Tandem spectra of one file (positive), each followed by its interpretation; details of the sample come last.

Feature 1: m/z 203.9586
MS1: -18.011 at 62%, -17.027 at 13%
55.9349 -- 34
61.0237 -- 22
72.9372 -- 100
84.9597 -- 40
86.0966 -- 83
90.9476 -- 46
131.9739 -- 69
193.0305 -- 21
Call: Reads as inorganic or metal-containing ion. Retention time: 271 s. CE 40.

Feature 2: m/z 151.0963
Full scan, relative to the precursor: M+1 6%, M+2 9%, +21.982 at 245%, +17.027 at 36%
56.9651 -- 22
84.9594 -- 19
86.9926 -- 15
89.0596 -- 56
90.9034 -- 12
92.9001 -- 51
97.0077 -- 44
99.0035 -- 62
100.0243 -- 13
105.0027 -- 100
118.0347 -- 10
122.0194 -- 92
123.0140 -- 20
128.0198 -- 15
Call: Composition C6H15O4+; not identified further. Some main peaks are unassigned, so the spectrum may be mixed. Retention time: 260 s. CE 40.

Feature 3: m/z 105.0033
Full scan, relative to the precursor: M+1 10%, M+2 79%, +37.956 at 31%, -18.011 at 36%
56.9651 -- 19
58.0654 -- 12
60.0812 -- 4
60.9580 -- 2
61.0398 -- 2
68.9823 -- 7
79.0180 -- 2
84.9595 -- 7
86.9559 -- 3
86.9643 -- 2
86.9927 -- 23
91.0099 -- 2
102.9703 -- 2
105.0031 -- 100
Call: Mass differences fit H2O to 86.9927, 2 H2O to 68.9823. No confident formula. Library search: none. Retention time: 266 s. CE 40.

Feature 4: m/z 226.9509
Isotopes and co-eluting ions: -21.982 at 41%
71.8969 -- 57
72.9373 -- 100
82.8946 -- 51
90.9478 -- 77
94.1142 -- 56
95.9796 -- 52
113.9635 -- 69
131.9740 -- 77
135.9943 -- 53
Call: Reads as inorganic or metal-containing ion. Retention time: 269 s. CE 40.

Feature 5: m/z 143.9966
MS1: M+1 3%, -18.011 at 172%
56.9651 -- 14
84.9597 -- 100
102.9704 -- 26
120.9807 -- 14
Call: Likely calcium adduct ion: CaC4H5N2Na+. Retention time: 259 s. CE 40.

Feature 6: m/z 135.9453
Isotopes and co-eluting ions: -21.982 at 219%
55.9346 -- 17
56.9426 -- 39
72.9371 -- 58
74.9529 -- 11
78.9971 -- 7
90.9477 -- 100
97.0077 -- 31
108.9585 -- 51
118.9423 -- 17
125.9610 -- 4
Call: Reads as inorganic or metal-containing ion. Retention time: 268 s. CE 40.

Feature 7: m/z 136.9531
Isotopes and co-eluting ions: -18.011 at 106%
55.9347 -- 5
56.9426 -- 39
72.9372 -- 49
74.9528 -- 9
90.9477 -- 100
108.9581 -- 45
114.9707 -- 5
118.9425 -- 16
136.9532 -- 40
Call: Reads as inorganic or metal-containing ion. Retention time: 261 s. CE 40.

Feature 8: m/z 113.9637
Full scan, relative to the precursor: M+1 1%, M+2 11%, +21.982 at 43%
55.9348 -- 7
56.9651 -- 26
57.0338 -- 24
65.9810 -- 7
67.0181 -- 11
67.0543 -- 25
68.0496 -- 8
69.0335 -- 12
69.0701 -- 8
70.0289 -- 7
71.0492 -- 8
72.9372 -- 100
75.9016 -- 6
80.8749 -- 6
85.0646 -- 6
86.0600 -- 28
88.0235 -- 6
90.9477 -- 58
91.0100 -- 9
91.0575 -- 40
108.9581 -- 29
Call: No confident formula. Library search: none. Retention time: 263 s. CE 40.

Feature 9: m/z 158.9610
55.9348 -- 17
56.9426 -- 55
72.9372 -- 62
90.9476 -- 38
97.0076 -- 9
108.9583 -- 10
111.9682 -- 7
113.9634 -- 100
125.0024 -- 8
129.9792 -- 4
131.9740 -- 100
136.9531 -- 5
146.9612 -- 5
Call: Reads as inorganic or metal-containing ion. Retention time: 263 s. CE 40.

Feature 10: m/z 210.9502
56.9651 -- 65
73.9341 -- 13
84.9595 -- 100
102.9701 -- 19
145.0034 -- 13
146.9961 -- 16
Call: Likely calcium adduct ion: CaCH3N2O8+. The spectrum may be mixed. Retention time: 262 s. CE 40.

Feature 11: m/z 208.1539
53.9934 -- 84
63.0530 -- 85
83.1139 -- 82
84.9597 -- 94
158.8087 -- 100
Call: Best ion formula, uncertain: C9H22NO4+. A better scan would help confirm this. Some main peaks are unassigned, so the spectrum may be mixed. Retention time: 257 s. CE 40.

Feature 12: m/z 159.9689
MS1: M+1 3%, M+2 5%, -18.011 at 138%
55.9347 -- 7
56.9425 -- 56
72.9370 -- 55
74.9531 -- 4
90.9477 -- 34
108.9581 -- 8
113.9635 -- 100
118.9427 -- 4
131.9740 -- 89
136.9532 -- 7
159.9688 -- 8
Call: Reads as inorganic or metal-containing ion. Retention time: 264 s. CE 40.

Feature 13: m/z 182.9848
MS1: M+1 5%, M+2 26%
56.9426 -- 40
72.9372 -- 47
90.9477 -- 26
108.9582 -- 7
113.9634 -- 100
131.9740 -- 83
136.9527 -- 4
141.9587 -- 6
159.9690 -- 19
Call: Reads as inorganic or metal-containing ion. Retention time: 271 s. CE 40.

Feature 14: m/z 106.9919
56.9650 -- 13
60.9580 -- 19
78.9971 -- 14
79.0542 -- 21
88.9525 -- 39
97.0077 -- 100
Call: Likely aluminium adduct ion: AlCH4O4+. A better scan would help confirm this. The spectrum may be mixed. Retention time: 268 s. CE 40.

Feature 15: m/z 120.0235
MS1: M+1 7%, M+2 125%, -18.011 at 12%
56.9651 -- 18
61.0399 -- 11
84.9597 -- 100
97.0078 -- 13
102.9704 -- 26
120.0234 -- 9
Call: Reads as inorganic or metal-containing ion. Retention time: 266 s. CE 40.

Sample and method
Source: Canis lupus familiaris
MS platform: Thermo Q Exactive Orbitrap
Material: serum
Run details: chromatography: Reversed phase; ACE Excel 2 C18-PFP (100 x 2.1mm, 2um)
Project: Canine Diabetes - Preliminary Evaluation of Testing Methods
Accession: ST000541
